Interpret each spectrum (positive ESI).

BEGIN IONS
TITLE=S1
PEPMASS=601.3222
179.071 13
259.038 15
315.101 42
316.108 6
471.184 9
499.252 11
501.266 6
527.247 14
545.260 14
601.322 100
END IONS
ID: Precursor loses C4H8 to 545.260. Tentative formulas, best first: C30H49O12+ 0.19. tR 493 s.

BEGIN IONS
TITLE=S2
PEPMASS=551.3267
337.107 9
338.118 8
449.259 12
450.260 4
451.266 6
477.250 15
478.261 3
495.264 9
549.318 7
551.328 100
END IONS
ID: C33H44FN2O4+; most likely C33H43FN2O4 as [M+H]+. No structure assigned. A better scan would help confirm this. tR 507 s.
Candidates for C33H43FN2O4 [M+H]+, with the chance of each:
- 0.27 Cc1nc2c(cc(C3CCC(C)(C)CC3)n2C)c(-c2cc(F)c3c(c2C)CCCO3)c1C(OC(C)(C)C)C(=O)O
- 0.73 not listed
Assigned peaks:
- m/z 551.328 C33H44FN2O4+ (precursor)
- m/z 495.264 C29H36FN2O4+ loss of C4H8
- m/z 477.250 C29H34FN2O3+ loss of C4H10O
- m/z 338.118 C20H17FNO3+

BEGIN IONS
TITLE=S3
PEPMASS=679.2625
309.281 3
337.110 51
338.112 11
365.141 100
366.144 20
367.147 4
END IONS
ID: Tentative formulas, best first: C33H43O15+ 0.31. tR 511 s.

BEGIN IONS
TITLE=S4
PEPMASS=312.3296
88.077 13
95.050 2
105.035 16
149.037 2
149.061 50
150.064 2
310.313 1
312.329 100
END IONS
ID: Ion formula C20H42NO+; adduct and structure open. A better scan would help confirm this. tR 533 s.

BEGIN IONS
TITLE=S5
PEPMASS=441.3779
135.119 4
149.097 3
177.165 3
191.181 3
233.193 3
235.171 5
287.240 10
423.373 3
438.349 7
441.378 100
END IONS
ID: Not annotated. tR 536 s.

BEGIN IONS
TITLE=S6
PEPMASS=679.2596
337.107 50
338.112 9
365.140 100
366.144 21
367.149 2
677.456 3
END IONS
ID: Tentative formulas, best first: C33H43O15+ 0.49. tR 549 s.

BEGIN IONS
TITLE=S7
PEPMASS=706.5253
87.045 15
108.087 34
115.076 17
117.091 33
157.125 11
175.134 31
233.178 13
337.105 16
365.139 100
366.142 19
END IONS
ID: Low-mass fragments fit 87.045 C4H7O2+. tR 554 s.

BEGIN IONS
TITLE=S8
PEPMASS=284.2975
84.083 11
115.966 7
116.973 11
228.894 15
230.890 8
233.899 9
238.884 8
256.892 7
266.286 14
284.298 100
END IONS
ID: Ion formula probably C18H38NO+. A better scan would help confirm this. tR 556 s.

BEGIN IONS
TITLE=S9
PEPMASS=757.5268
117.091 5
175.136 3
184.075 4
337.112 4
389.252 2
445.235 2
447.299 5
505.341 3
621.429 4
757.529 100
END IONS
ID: Ion formula probably C42H75N2NaO6P+. Another ion of the same compound would help confirm this. tR 562 s.
Assigned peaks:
- m/z 757.529 C42H75N2NaO6P+ (precursor)
- m/z 117.091 C6H13O2+

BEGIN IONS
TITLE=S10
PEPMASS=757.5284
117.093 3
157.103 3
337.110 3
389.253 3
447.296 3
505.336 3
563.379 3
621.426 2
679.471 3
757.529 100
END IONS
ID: Ion formula probably C42H75N2NaO6P+. Another ion of the same compound would help confirm this. tR 563 s.
Assigned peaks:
- m/z 757.529 C42H75N2NaO6P+ (precursor)
- m/z 679.471 C36H69N2NaO6P+ loss of C6H6
- m/z 117.093 C6H13O2+

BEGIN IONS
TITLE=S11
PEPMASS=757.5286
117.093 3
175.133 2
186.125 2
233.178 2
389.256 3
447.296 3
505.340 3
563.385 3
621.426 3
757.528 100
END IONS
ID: Ion formula probably C42H75N2NaO6P+. Another ion of the same compound would help confirm this. tR 565 s.
Assigned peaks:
- m/z 757.528 C42H75N2NaO6P+ (precursor)
- m/z 117.093 C6H13O2+

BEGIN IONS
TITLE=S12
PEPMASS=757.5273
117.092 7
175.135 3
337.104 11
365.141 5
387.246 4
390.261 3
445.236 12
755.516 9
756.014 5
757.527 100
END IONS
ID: Ion formula probably C42H75N2NaO6P+. Another ion of the same compound would help confirm this. tR 573 s.

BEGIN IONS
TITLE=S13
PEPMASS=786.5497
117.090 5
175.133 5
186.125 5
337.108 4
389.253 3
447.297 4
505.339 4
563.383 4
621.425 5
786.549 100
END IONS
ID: Tentatively the lipid PC O-36:6 (C44H78NO7P, [M+Na]+). Another ion of the same compound would help confirm this. tR 575 s.
Assigned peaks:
- m/z 186.125 C11H17NNa+
- m/z 175.133 C9H19O3+
- m/z 117.090 C6H13O2+

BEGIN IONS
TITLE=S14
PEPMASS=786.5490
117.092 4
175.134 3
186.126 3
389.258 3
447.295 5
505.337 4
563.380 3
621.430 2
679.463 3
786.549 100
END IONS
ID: Ion formula probably C44H78NNaO7P+. Another ion of the same compound would help confirm this. tR 580 s.
Assigned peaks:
- m/z 175.134 C9H19O3+
- m/z 117.092 C6H13O2+

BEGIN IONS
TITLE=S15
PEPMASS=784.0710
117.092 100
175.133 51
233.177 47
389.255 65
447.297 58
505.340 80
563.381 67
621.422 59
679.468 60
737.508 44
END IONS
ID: No annotation. tR 580 s.

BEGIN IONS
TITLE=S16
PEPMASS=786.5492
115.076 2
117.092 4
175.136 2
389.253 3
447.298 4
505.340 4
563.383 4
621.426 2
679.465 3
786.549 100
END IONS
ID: Tentatively the lipid PC O-36:6 (C44H78NO7P, [M+Na]+). Another ion of the same compound would help confirm this. tR 581 s.
Assigned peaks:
- m/z 786.549 C44H78NNaO7P+ (precursor)
- m/z 117.092 C6H13O2+
- m/z 115.076 C6H11O2+

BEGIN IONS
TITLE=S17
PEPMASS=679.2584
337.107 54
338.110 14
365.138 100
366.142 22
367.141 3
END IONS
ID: Tentative formulas, best first: C33H43O15+ 0.37; C31H44NaO15+ 0.09. tR 581 s.

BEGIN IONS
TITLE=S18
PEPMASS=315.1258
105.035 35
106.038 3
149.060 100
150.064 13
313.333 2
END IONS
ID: Likely Diethylene glycol dibenzoate, O=C(OCCOCCOC(=O)c1ccccc1)c1ccccc1 or a close isomer (C18H18O5, [M+H]+). tR 586 s.
Candidates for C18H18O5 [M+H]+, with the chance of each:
- 0.45 Diethylene glycol dibenzoate, O=C(OCCOCCOC(=O)c1ccccc1)c1ccccc1
- 0.55 not listed
Assigned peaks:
- m/z 149.060 C9H9O2+ loss of C9H10O3
- m/z 105.035 C7H5O+

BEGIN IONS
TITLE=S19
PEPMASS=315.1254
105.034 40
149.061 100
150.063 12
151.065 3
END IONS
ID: Likely Diethylene glycol dibenzoate, O=C(OCCOCCOC(=O)c1ccccc1)c1ccccc1 or a close isomer (C18H18O5, [M+H]+). tR 600 s.
Candidates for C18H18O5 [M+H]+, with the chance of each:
- 0.45 Diethylene glycol dibenzoate, O=C(OCCOCCOC(=O)c1ccccc1)c1ccccc1
- 0.55 not listed
Assigned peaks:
- m/z 149.061 C9H9O2+ loss of C9H10O3
- m/z 105.034 C7H5O+

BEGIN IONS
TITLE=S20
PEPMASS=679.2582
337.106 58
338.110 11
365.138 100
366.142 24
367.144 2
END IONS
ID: Tentative formulas, best first: C33H43O15+ 0.37; C31H44NaO15+ 0.08. tR 612 s.

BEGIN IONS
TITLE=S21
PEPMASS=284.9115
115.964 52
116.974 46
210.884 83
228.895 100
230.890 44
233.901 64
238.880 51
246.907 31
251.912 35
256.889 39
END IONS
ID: Reads as inorganic or metal-containing ion. tR 618 s.

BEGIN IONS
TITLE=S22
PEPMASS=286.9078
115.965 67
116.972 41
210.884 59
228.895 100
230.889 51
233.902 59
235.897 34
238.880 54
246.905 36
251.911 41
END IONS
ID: Reads as inorganic or metal-containing ion. tR 620 s.

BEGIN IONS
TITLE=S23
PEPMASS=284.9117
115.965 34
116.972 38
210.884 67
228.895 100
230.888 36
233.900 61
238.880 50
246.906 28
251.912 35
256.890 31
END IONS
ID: Reads as inorganic or metal-containing ion. tR 623 s.

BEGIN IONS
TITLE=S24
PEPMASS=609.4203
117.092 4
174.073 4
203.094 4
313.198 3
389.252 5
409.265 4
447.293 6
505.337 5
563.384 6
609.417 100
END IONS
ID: No confident match or formula. tR 626 s.

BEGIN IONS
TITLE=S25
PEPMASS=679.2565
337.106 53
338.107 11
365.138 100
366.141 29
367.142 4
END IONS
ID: Tentative formulas, best first: C33H43O15+ 0.30; C31H44NaO15+ 0.12. tR 651 s.

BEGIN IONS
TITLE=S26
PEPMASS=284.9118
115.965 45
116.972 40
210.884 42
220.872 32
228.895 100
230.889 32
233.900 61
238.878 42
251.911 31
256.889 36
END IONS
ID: Reads as inorganic or metal-containing ion. tR 653 s.

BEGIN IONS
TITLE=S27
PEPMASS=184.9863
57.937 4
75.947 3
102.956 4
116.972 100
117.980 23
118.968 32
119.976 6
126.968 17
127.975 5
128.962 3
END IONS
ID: Reads as inorganic or metal-containing ion. tR 653 s.

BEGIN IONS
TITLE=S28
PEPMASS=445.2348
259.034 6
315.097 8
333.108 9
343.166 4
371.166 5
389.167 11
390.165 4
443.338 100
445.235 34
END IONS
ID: Ion formula probably C20H39NaO7P+. Some main peaks are unassigned, so the spectrum may be mixed. tR 656 s.

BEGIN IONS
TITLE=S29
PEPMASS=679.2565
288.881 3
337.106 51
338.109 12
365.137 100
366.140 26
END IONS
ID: Tentative formulas, best first: C40H39O10+ 0.21. tR 661 s.

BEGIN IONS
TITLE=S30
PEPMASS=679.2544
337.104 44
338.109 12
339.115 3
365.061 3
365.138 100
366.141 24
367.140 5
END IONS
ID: Tentative formulas, best first: C40H39O10+ 0.23. tR 665 s.

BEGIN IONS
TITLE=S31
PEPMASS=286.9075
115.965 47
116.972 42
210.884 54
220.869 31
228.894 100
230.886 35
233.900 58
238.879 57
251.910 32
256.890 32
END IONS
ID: Reads as inorganic or metal-containing ion. tR 667 s.

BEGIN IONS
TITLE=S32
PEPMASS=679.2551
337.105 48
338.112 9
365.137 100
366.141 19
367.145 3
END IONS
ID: Tentative formulas, best first: C40H39O10+ 0.29; C33H43O15+ 0.09. tR 670 s.

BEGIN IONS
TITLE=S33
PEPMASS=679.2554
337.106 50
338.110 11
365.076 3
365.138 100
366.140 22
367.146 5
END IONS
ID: Tentative formulas, best first: C40H39O10+ 0.16. tR 671 s.

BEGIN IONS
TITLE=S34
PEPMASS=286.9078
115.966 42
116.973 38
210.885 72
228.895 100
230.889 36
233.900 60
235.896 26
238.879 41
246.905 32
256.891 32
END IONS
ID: Reads as inorganic or metal-containing ion. tR 672 s.

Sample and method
Species: Homo sapiens
MS platform: maXis
Preparation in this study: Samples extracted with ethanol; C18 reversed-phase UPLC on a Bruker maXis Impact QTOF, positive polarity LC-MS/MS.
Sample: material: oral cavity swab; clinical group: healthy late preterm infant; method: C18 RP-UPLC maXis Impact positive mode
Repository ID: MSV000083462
